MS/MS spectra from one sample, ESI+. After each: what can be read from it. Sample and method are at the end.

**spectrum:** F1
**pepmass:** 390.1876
259.0916: 344 (C10H15N2O6+)
243.1316: 94
241.0812: 234 (C10H13N2O5+)
215.1393: 445 (C10H19N2O3+)
171.0757: 91 (C7H11N2O3+)
148.0626: 167 (C8H8N2O+•)
143.1176: 91 (C7H15N2O+)
130.0500: 276 (C5H8NO3+)
129.1042: 146
110.0717: 83 (C5H8N3+)
102.0557: 186 (C4H8NO2+)
86.0966: 999 (C5H12N+)
84.0815: 162 (C5H10N+)
84.0445: 328 (C4H6NO+)
Assignment: Tentatively Leu-Glu-Glu, CC(C)CC(N)C(=O)NC(CCC(=O)O)C(=O)NC(CCC(=O)O)C(=O)O or a related isomer (C16H27N3O8, [M+H]+). Likely class: Polypeptides. Estimated probability 0.52. It comes off at 1.2 min.
Possible structures for C16H27N3O8 [M+H]+ (probability): Leu-Glu-Glu, CC(C)CC(N)C(=O)NC(CCC(=O)O)C(=O)NC(CCC(=O)O)C(=O)O (40%); Ile-Glu-Glu, CCC(C)C(N)C(=O)NC(CCC(=O)O)C(=O)NC(CCC(=O)O)C(=O)O (6%); none of these (54%)

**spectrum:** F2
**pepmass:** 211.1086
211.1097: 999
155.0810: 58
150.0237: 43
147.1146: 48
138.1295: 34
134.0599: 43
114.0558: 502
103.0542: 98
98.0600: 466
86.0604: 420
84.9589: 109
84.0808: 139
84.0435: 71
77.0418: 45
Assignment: By mass alone: 114.0558 C5H8NO2+, 103.0542 C8H7+, 86.0604 C4H8NO+, 84.0808 C5H10N+, 84.0435 C4H6NO+. Often a marker: 84.0808 (lysine or pipecolate immonium); isomers are possible. Tentative formulas, best first: C10H15N2O3+, score 0.18. It comes off at 1.2 min.

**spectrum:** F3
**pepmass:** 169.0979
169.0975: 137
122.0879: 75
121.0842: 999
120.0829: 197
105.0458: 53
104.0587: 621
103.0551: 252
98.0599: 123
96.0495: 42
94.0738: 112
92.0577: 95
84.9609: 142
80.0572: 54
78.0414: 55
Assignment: Best ion formula, uncertain: C8H13N2O2+. Some main peaks are unassigned, so the spectrum may be mixed. It comes off at 1.2 min.

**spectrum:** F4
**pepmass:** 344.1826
227.1082: 127
215.1397: 447 (C10H19N2O3+)
209.0931: 463 (C10H13N2O3+)
201.1246: 196 (C9H17N2O3+)
182.0961: 75 (C13H12N+)
181.0986: 999
129.1023: 109 (C6H13N2O+)
118.0865: 76 (C5H12NO2+)
116.0709: 350 (C5H10NO2+)
110.0719: 106 (C5H8N3+)
102.0554: 283 (C4H8NO2+)
86.0974: 138 (C5H12N+)
84.0813: 138 (C5H10N+)
84.0443: 205 (C4H6NO+)
Assignment: Composition C15H26N3O6+; not identified further. Estimated probability 1.00. It comes off at 1.2 min.

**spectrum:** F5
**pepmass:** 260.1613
243.1720: 37
197.1271: 97
143.1182: 396 (C7H15N2O+)
132.1039: 46
129.1037: 60
129.0678: 59
120.0826: 58
110.0713: 37
102.0557: 54 (C4H8NO2+)
87.0997: 53
86.0974: 999 (C5H12N+)
84.0810: 135 (C5H10N+)
84.0446: 125 (C4H6NO+)
75.0550: 48 (C2H7N2O+)
Assignment: Likely formula C11H21N3O4 ([M+H]+, ion C11H22N3O4+). A better scan would help confirm this. Estimated probability 0.78. It comes off at 1.2 min.
Possible structures for C11H21N3O4 [M+H]+ (probability): Gly-Ile-Ala, CCC(C)C(NC(=O)CN)C(=O)NC(C)C(=O)O (28%); Ala-Gly-Ile, CCC(C)C(NC(=O)CNC(=O)C(C)N)C(=O)O (4%); none of these (68%)

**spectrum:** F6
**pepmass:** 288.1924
215.1430: 109
186.1709: 78
185.1660: 437
181.1371: 61
169.0960: 76
167.1201: 67
132.1041: 63
129.1039: 85
120.0795: 93
110.0706: 113 (C5H8N3+)
98.0587: 101
87.1004: 66
86.0965: 999 (C5H12N+)
84.0813: 211 (C5H10N+)
Assignment: Likely formula C13H25N3O4 ([M+H]+, ion C13H26N3O4+). Estimated probability 0.80. It comes off at 1.2 min.
Possible structures for C13H25N3O4 [M+H]+ (probability): Ile-Val-Gly, CCC(C)C(N)C(=O)NC(C(=O)NCC(=O)O)C(C)C (15%); Val-Ile-Gly, CCC(C)C(NC(=O)C(N)C(C)C)C(=O)NCC(=O)O (9%); Leu-Gly-Val, CC(C)CC(N)C(=O)NCC(=O)NC(C(=O)O)C(C)C (3%); none of these (73%)

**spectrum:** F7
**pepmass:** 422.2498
338.2010: 239
321.1797: 246 (C17H25N2O4+)
260.1973: 285 (C12H26N3O3+)
246.1339: 227 (C11H20NO5+)
242.1607: 257
241.1561: 999 (C12H21N2O3+)
221.1294: 272 (C12H17N2O2+)
210.1136: 323 (C11H16NO3+)
195.1492: 875 (C11H19N2O+)
129.1021: 266 (C6H13N2O+)
126.0914: 361 (C7H12NO+)
125.1084: 237
110.0703: 233 (C5H8N3+)
84.0808: 598 (C5H10N+)
Assignment: Likely formula C18H35N3O8 ([M+H]+, ion C18H36N3O8+). Estimated probability 0.76. It comes off at 1.3 min.

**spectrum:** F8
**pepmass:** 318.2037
215.1391: 265 (C10H19N2O3+)
205.0822: 48 (C7H13N2O5+)
201.1234: 135 (C9H17N2O3+)
185.1660: 251
173.1301: 136
170.0616: 56
159.0929: 66
143.1208: 194
129.1029: 253 (C6H13N2O+)
124.0415: 56
87.1028: 71
86.0968: 999 (C5H12N+)
84.0800: 111 (C5H10N+)
84.0450: 57 (C4H6NO+)
Assignment: Likely formula C14H27N3O5 ([M+H]+, ion C14H28N3O5+). Estimated probability 0.84. It comes off at 1.3 min.
Possible structures for C14H27N3O5 [M+H]+ (probability): Val-Leu-Ser, CC(C)CC(NC(=O)C(N)C(C)C)C(=O)NC(CO)C(=O)O (7%); Leu-Ser-Val, CC(C)CC(N)C(=O)NC(CO)C(=O)NC(C(=O)O)C(C)C (4%); Ser-Leu-Val, CC(C)CC(NC(=O)C(N)CO)C(=O)NC(C(=O)O)C(C)C (4%); Val-Ile-Ser, CCC(C)C(NC(=O)C(N)C(C)C)C(=O)NC(CO)C(=O)O (3%); none of these (82%)

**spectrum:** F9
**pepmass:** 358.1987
189.1239: 214 (C8H17N2O3+)
189.0889: 462 (C10H11N3O+•)
187.1462: 171
183.1483: 710 (C10H19N2O+)
181.0973: 191 (C9H13N2O2+)
147.0764: 285 (C5H11N2O3+)
143.1184: 295 (C7H15N2O+)
141.1022: 304 (C7H13N2O+)
132.1017: 308 (C6H14NO2+)
129.1025: 314 (C6H13N2O+)
86.0971: 999 (C5H12N+)
86.0586: 338
84.0811: 462 (C5H10N+)
84.0442: 177 (C4H6NO+)
Assignment: Best ion formula, uncertain: C16H28N3O6+. A better scan would help confirm this. Estimated probability 0.84. It comes off at 1.3 min.

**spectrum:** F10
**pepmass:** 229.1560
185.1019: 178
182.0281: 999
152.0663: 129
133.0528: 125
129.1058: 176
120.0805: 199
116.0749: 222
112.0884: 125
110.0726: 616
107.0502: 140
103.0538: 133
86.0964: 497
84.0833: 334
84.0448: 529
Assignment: Composition C11H21N2O3+; not identified further. A better scan would help confirm this. Some main peaks are unassigned, so the spectrum may be mixed. It comes off at 1.3 min.

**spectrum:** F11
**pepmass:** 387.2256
215.1416: 174
187.1084: 999 (C8H15N2O3+)
173.1282: 544 (C8H17N2O2+)
148.0603: 120 (C5H10NO4+)
141.0688: 97
129.1031: 183 (C6H13N2O+)
129.0681: 81
128.1072: 86 (C7H14NO+)
115.0863: 91 (C5H11N2O+)
112.0862: 93 (C5H10N3+)
110.0721: 127 (C5H8N3+)
86.0968: 308 (C5H12N+)
84.0812: 179 (C5H10N+)
84.0450: 150 (C4H6NO+)
Assignment: Best ion formula, uncertain: C17H31N4O6+. Estimated probability 0.67. It comes off at 1.3 min.

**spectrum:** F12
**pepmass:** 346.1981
229.1176: 147 (C10H17N2O4+)
227.1019: 385 (C10H15N2O4+)
215.1395: 129 (C10H19N2O3+)
209.0923: 158
201.1241: 393 (C9H17N2O3+)
185.1660: 81
183.1147: 52
181.0981: 408 (C9H13N2O2+)
116.0713: 999 (C5H10NO2+)
110.0703: 58 (C5H8N3+)
102.0552: 377 (C4H8NO2+)
86.0969: 439 (C5H12N+)
84.0814: 90 (C5H10N+)
84.0452: 474 (C4H6NO+)
Assignment: Likely formula C15H27N3O6 ([M+H]+, ion C15H28N3O6+). Estimated probability 0.90. It comes off at 1.3 min.

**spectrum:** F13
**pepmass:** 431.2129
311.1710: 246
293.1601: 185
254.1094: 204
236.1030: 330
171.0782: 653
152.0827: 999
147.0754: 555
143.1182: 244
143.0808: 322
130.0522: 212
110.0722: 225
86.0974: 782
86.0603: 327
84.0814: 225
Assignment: By mass alone: 147.0754 C5H11N2O3+, 143.1182 C7H15N2O+, 143.0808 C6H11N2O2+, 86.0603 C4H8NO+, 84.0814 C5H10N+. Often a marker: 84.0814 (lysine or pipecolate immonium); isomers are possible. It comes off at 1.4 min.

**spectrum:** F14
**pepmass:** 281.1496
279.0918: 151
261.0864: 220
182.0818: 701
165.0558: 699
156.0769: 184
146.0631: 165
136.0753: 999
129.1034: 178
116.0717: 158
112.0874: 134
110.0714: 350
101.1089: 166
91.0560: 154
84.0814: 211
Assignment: Best ion formula, uncertain: C14H21N2O4+. It comes off at 1.4 min.

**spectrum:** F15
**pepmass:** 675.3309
675.3302: 999 (precursor)
659.3055: 46
658.3031: 201 (C27H44N7O12+)
547.2893: 33
546.2887: 55 (C22H40N7O9+)
529.2435: 46
367.0963: 40
354.2106: 49
269.1233: 52
241.1339: 110 (C15H17N2O+)
241.0843: 38
215.1417: 49
199.1133: 37
112.0863: 50 (C5H10N3+)
Assignment: Likely formula C27H46N8O12 ([M+H]+, ion C27H47N8O12+). A better scan would help confirm this. Estimated probability 0.81. It comes off at 1.4 min.
Possible structures for C27H46N8O12 [M+H]+ (probability): CC(C)CC(NC(=O)C(CCC(=O)O)NC(=O)C(N)CCCN=C(N)N)C(=O)NC(CCC(=O)O)C(=O)NC(CCC(=O)O)C(=O)O (13%); CCC(C)C(NC(=O)C(CCC(=O)O)NC(=O)C(N)CCCNC(=N)N)C(=O)NC(CCC(=O)O)C(=O)NC(CCC(=O)O)C(=O)O (in silico) (4%); none of these (83%)

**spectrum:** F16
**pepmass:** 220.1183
202.1068: 126 (C9H16NO4+)
158.0603: 150
156.0770: 182
124.0758: 127 (C7H10NO+)
120.0811: 999 (C8H10N+)
115.0863: 132
113.0597: 156 (C6H9O2+)
112.0847: 98
110.0799: 90
103.0549: 125 (C8H7+)
93.0728: 135
91.0544: 132 (C7H7+)
90.0577: 95
86.0976: 156
Assignment: Best ion formula, uncertain: C9H18NO5+. Estimated probability 0.84. It comes off at 1.4 min.
Possible structures for C9H17NO5 [M+H]+ (probability): pantothenic acid, CC(C)(CO)C(O)C(=O)NCCC(=O)O (7%); 2-amino-3-(3,4,5-trihydroxycyclohexyl)propanoic acid, NC(CC1CC(O)C(O)C(O)C1)C(=O)O (4%); none of these (89%)

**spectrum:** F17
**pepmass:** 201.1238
173.1308: 100
158.9684: 87
153.1013: 81 (C8H13N2O+)
143.0729: 76
142.0306: 187
128.9490: 166
126.9425: 95
117.9339: 78
114.9856: 78
114.0867: 81
98.0261: 139
89.9410: 177
86.0962: 999 (C5H12N+)
84.0801: 182 (C5H10N+)
Assignment: Best ion formula, uncertain: C9H17N2O3+. Estimated probability 0.55. It comes off at 1.4 min.

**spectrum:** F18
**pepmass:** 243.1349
226.1650: 159
225.1591: 939
197.1667: 635
152.1448: 367
141.1032: 999 (C7H13N2O+)
129.1019: 193 (C6H13N2O+)
120.0806: 223 (C8H10N+)
113.1076: 581 (C6H13N2+)
113.0361: 372
112.0767: 209
86.0966: 536 (C5H12N+)
85.0396: 166 (C3H5N2O+)
84.0813: 764 (C5H10N+)
84.0451: 417 (C4H6NO+)
Assignment: Likely formula C11H18N2O4 ([M+H]+, ion C11H19N2O4+). Likely class: Carboxylic acids and derivatives. Estimated probability 0.88. It comes off at 1.4 min.

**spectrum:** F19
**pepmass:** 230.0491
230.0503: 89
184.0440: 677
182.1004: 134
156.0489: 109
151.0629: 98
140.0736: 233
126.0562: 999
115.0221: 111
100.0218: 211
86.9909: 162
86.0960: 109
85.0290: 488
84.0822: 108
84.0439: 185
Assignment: Composition C9H12NO4S+; not identified further. A better scan would help confirm this. It comes off at 1.4 min.

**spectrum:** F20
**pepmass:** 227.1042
209.0937: 195
184.0434: 207
181.0979: 999 (C9H13N2O2+)
170.0337: 121
156.0467: 109
145.9307: 109
140.0734: 169
126.0541: 163 (C6H8NO2+)
125.0705: 212 (C6H9N2O+)
120.0816: 149 (C8H10N+)
116.0711: 115 (C5H10NO2+)
86.0972: 157 (C5H12N+)
84.0822: 309
84.0452: 765 (C4H6NO+)
Assignment: Likely formula C10H14N2O4 ([M+H]+, ion C10H15N2O4+). A better scan would help confirm this. Estimated probability 0.74. It comes off at 1.4 min.

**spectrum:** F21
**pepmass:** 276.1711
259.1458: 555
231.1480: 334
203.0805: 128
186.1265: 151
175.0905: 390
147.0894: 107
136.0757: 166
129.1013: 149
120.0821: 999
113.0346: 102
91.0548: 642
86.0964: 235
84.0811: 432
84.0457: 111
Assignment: Best ion formula, uncertain: C15H22N3O2+. A better scan would help confirm this. It comes off at 1.4 min.

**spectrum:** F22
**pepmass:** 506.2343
452.2007: 143 (C21H30N3O8+)
422.1929: 312 (C20H28N3O7+)
307.1278: 431
281.1495: 189 (C14H21N2O4+)
280.1370: 258
279.1366: 871 (C19H19O2+)
246.0987: 207 (C13H14N2O3+•)
234.1367: 214 (C13H18N2O2+•)
227.1002: 201
216.1245: 999 (C13H16N2O+•)
198.1129: 144 (C10H16NO3+)
180.1019: 308 (C10H14NO2+)
150.0915: 353 (C9H12NO+)
116.0723: 186
Assignment: Likely formula C21H35N3O11 ([M+H]+, ion C21H36N3O11+). Estimated probability 0.72. It comes off at 1.5 min.
Possible structures for C21H35N3O11 [M+H]+ (probability): CC(C)C(NCC(=O)C(O)C(O)C(O)CO)C(=O)NC(CCC(=O)O)C(=O)N1CCCC1C(=O)O (in silico) (13%); none of these (87%)

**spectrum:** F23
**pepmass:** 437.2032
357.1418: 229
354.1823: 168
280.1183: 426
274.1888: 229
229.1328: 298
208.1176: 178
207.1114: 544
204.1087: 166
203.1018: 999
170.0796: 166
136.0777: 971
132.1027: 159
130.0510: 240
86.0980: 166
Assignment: Best ion formula, uncertain: C20H29N4O7+. It comes off at 1.5 min.

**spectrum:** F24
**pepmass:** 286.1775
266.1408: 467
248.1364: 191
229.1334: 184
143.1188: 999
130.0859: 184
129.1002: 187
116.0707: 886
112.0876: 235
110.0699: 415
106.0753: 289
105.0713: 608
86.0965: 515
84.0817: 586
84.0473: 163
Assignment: Composition C13H24N3O4+; not identified further. A better scan would help confirm this. It comes off at 1.5 min.

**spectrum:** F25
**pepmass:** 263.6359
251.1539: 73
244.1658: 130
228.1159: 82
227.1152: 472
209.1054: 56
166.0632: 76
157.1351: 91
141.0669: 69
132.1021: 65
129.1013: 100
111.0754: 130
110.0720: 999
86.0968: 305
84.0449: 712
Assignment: No confident match or formula. It comes off at 1.5 min.

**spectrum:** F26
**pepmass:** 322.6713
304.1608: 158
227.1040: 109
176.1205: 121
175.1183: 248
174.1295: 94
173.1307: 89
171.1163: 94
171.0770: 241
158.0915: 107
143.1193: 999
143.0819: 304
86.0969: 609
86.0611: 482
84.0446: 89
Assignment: By mass alone: 86.0969 C5H12N+, 84.0446 C4H6NO+. Often a marker: 86.0969 (leucine or isoleucine immonium); isomers are possible. It comes off at 1.5 min.

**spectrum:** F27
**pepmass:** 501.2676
441.2051: 154
307.1316: 163
300.1180: 308 (C12H18N3O6+)
283.0959: 308
216.1221: 192 (C10H18NO4+)
203.1012: 999
187.1065: 288
185.1301: 335
157.1328: 548 (C8H17N2O+)
150.0914: 240 (C9H12NO+)
110.0722: 186
102.0556: 250 (C4H8NO2+)
86.0972: 385 (C5H12N+)
84.0796: 190
Assignment: Likely formula C21H36N6O8 ([M+H]+, ion C21H37N6O8+). A better scan would help confirm this. Estimated probability 0.79. It comes off at 1.5 min.

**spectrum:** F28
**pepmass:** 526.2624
526.2659: 338 (precursor)
508.2517: 131 (C22H34N7O7+)
437.2132: 120 (C19H29N6O6+)
391.2119: 103
293.1477: 183
285.1214: 113
244.1404: 108 (C9H18N5O3+)
228.1146: 114 (C15H16O2+•)
227.1168: 613
212.1310: 112 (C14H16N2+•)
164.0852: 105
129.0998: 117
110.0718: 999 (C5H8N3+)
86.0981: 169
Assignment: Best ion formula, uncertain: C22H36N7O8+. Estimated probability 0.55. It comes off at 1.5 min.
Possible structures for C22H35N7O8 [M+H]+ (probability): CCC(C)C(NC(=O)C(C)NC(=O)C(Cc1cnc[nH]1)NC(=O)CN)C(=O)NC(CCC(=O)O)C(=O)O (5%); CC(C)CC(NC(=O)CNC(=O)C(N)CCC(=O)O)C(=O)NC(Cc1cnc[nH]1)C(=O)NC(C)C(=O)O (5%); none of these (90%)

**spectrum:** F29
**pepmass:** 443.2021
407.1857: 425
405.1612: 694
359.1598: 615 (C19H23N2O5+)
357.1448: 665 (C19H21N2O5+)
280.1180: 999 (C14H18NO5+)
262.1073: 323 (C14H16NO4+)
244.1303: 382
216.1240: 386 (C10H18NO4+)
150.0913: 327 (C9H12NO+)
136.0775: 615
129.1021: 317 (C6H13N2O+)
116.0716: 469
114.0557: 465 (C5H8NO2+)
86.1000: 323
Assignment: Best ion formula, uncertain: C20H31N2O9+. A better scan would help confirm this. Estimated probability 0.71. It comes off at 1.5 min.

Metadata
Organism: Enterococcus faecium
MS platform: maXis
Preparation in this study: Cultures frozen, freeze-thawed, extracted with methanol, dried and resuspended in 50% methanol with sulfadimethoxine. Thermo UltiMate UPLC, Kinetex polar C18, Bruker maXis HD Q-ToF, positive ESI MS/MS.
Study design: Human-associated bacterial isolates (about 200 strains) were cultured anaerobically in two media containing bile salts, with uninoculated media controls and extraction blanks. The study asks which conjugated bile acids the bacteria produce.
Run details: method: polar C18 reverse phase, positive ESI, maXis Q-ToF; medium: reinforced clostridial medium with bile salts; material: bacterial culture; extract: methanol; time: 72 h anaerobic incubation; strain: Enterococcus faecium TX0133a04
Study: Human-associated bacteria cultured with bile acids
